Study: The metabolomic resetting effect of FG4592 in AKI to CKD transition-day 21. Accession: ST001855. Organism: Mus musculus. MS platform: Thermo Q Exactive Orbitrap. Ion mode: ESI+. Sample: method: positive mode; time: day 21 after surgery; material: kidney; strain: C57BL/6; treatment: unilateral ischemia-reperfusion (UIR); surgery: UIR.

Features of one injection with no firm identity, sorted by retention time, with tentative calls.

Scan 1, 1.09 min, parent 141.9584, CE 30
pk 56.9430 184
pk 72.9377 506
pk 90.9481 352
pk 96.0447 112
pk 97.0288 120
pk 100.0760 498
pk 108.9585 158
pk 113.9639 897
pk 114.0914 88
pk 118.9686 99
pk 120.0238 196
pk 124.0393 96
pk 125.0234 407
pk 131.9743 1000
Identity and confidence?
Likely iron adduct ion: FeC3H4NO2+. Confidence 0.97.

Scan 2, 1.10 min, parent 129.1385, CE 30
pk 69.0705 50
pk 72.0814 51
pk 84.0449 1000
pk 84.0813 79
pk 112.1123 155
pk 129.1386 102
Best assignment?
C7H17N2+; most likely C7H16N2 as [M+H]+. No structure assigned. Much of the strong signal is not assigned to this ion. The spectrum may be mixed.

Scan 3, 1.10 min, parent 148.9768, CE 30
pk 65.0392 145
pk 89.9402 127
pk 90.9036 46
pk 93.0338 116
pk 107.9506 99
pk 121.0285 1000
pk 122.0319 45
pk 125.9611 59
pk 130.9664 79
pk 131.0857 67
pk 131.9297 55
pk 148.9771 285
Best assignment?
Reads as inorganic or metal-containing ion. A better scan would help confirm this. Confidence 0.78. The spectrum may be mixed.
